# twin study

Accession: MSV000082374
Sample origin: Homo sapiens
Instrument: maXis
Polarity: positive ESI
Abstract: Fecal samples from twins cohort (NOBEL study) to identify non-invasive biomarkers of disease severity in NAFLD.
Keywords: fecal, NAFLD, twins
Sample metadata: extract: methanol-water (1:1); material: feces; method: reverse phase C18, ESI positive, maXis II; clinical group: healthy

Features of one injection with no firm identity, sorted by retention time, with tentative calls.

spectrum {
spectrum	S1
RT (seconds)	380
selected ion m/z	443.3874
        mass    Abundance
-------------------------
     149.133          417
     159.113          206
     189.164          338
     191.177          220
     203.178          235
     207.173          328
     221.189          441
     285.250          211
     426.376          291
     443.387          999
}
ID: The ion is C30H51O2+.

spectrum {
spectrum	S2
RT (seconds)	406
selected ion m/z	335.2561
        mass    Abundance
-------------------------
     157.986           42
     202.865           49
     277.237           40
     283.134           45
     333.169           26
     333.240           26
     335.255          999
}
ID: Tentative composition C19H36NaO3+. Another ion of the same compound would help confirm this.

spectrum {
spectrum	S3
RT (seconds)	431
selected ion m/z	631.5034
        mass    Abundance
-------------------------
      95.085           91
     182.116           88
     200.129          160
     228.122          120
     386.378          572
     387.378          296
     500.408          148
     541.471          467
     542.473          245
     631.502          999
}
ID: By mass alone: 95.085 C7H11+.

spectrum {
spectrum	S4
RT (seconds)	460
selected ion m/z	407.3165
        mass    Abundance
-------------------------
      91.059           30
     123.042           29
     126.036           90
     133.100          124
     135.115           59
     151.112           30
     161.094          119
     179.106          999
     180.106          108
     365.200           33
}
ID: Tentative formulas, best first: C25H43O4+, score 0.09.

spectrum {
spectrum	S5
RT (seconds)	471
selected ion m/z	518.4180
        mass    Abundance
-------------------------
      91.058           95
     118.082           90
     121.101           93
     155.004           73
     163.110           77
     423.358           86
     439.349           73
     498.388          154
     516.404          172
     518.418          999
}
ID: Tentative composition C32H56NO4+. A better scan would help confirm this.

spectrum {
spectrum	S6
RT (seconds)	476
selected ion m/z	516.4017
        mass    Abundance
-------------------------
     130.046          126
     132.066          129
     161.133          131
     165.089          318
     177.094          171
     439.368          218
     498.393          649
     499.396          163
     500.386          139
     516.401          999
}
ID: By mass alone: 132.066 C5H10NO3+.

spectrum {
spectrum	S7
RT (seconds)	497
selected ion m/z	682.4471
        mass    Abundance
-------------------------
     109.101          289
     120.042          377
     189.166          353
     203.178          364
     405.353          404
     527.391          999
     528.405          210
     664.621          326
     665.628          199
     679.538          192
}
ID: By mass alone: 109.101 C8H13+.

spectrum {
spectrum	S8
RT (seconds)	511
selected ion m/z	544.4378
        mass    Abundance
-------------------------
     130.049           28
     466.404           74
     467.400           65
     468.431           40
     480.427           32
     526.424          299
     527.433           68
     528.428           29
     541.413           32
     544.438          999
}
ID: Precursor loses H2O to 526.424. By mass alone: 130.049 C5H8NO3+.

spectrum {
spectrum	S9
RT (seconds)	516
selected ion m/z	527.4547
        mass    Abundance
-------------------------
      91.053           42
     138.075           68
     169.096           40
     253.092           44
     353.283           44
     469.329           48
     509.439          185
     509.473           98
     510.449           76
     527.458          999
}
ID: By mass alone: 169.096 C8H13N2O2+, 91.053 C7H7+.

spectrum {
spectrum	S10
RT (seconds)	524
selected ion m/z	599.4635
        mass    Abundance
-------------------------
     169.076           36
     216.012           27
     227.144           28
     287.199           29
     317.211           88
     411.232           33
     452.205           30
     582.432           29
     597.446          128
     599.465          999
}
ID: By mass alone: 169.076 C11H9N2+.

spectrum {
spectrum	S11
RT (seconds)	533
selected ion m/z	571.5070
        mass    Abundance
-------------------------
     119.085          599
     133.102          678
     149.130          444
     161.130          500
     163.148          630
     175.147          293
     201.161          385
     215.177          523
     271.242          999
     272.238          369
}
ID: By mass alone: 119.085 C9H11+.

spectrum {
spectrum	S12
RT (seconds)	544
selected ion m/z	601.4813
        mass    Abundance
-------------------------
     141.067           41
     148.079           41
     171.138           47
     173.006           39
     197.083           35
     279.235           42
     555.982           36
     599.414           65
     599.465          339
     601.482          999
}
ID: Tentative composition C38H65O5+.

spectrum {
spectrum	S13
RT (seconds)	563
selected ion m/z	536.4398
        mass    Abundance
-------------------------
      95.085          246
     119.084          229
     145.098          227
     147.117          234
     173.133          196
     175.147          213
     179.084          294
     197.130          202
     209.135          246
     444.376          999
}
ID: By mass alone: 147.117 C11H15+, 95.085 C7H11+.

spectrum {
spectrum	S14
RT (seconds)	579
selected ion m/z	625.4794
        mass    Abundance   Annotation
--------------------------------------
     101.081           11
     155.117            9
     223.125           10
     251.085           10
     345.239          125 C20H34NaO3+
     346.241           34
     347.253           11
     622.616           11
     623.499           89
     625.478          999 C38H66NaO5+ (precursor)
}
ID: Tentative composition C38H66NaO5+.

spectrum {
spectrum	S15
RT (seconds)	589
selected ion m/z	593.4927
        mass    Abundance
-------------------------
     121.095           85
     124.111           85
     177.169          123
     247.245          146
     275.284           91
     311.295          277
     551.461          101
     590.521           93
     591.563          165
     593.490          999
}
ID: By mass alone: 124.111 C8H14N+.

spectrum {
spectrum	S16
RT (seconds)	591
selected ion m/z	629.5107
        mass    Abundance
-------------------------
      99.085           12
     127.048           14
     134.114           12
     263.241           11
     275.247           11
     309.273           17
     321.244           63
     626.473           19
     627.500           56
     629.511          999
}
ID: Not annotated.
